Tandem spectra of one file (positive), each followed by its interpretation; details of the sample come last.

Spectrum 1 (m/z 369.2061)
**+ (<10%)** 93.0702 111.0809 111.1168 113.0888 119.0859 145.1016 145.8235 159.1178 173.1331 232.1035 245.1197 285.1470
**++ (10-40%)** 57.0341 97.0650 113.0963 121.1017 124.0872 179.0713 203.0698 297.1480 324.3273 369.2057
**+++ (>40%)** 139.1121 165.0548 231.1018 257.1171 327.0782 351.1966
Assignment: Tentative composition C23H29O4+. Elutes at 830 s.
Peak assignments: 57.0341 C3H5O+; 93.0702 C7H9+; 97.0650 C6H9O+; 111.0809 C7H11O+; 111.1168 C8H15+; 113.0963 C7H13O+; 119.0859 C9H11+; 121.1017 C9H13+; 139.1121 C9H15O+; 145.1016 C11H13+; 159.1178 C12H15+; 165.0548 C9H9O3+; 173.1331 C13H17+; 179.0713 C10H11O3+; 203.0698 C12H11O3+; 231.1018 C14H15O3+; 257.1171 C16H17O3+; 297.1480 C19H21O3+ loss of C4H8O; 351.1966 C23H27O3+ loss of H2O; 369.2057 precursor

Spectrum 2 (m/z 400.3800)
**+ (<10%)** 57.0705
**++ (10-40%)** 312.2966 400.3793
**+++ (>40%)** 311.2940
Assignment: Composition C24H50NO3+; not identified further. A better scan would help confirm this. Elutes at 830 s.
Peak assignments: 57.0705 C4H9+; 311.2940 C20H39O2+ loss of C4H11NO; 400.3793 precursor
Possible structures for C24H50NO3 [M]+ (probability): 2-hydroxyethyl-dimethyl-(2-octadecanoyloxyethyl)azanium, CCCCCCCCCCCCCCCCCC(=O)OCC[N+](C)(C)CCO 0.38; something else 0.62

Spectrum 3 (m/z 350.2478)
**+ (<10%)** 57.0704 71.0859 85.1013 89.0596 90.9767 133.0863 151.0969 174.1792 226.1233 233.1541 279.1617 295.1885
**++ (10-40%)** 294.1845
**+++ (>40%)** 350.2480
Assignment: Precursor loses C4H8 to 294.1845. Fragments with one fitting formula: 89.0596 C4H9O2+, 85.1013 C6H13+, 71.0859 C5H11+, 57.0704 C4H9+. Possible markers: 89.0596 (polyethylene glycol unit). Elutes at 832 s.

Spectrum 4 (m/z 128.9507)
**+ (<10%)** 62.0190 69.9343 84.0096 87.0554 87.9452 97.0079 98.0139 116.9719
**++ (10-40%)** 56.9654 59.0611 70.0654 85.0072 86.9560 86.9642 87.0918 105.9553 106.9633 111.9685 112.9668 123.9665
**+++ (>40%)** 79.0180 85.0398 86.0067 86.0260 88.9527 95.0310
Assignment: Not annotated. Elutes at 834 s.

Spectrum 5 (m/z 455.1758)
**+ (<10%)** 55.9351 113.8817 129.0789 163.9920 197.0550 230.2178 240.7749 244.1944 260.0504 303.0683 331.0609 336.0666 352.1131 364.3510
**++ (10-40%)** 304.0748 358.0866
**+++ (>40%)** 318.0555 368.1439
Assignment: Tentative formulas, best first: C23H27N4O4S+ 0.09. Elutes at 835 s.

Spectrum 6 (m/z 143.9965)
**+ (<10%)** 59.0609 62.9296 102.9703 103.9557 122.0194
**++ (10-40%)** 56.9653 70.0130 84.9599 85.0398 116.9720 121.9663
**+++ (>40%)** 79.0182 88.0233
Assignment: Fragments with one fitting formula: 79.0182 C5H3O+. Elutes at 836 s.

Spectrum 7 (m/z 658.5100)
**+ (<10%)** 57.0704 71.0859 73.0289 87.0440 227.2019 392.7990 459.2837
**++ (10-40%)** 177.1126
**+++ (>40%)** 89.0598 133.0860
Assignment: C33H72NO11+; most likely C33H68O11 as [M+NH4]+. No structure assigned. Likely class: Organooxygen compounds. Elutes at 838 s.
Peak assignments: 57.0704 C4H9+; 71.0859 C5H11+; 73.0289 C3H5O2+; 87.0440 C4H7O2+; 89.0598 C4H9O2+; 133.0860 C6H13O3+; 177.1126 C8H17O4+; 227.2019 C14H27O2+
Possible structures for C33H68O11 [M+NH4]+ (probability): C13-Alcohol-10-ethoxylate, CCCCCCCCCCCCCOCCOCCOCCOCCOCCOCCOCCOCCOCCOCCO 0.23; CCCCCCCCCCCC(C)OCCOCCOCCOCCOCCOCCOCCOCCOCCOCCO 0.20; CC(C)CCCCCCCCCCOCCOCCOCCOCCOCCOCCOCCOCCOCCOCCO 0.05; something else 0.52

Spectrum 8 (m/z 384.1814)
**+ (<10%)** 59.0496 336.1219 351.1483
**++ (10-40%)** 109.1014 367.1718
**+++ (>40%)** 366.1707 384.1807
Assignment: Precursor loses H2O to 366.1707. Tentative formulas, best first: C22H26NO5+ 0.77; C17H31NNaO5S+ 0.10. If right, neutral C22H25NO5, [M+H]+. If C22H26NO5+: fragment formulas: 366.1707 C22H24NO4+, 109.1014 C8H13+, 59.0496 C3H7O+. Elutes at 839 s.

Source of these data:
Acquired on: Q-Exactive plus
Run type: standard
Dose: concentration level 1
Material: NIH standard mixture
Method: MS1 resolution 17K, TOP4
Study: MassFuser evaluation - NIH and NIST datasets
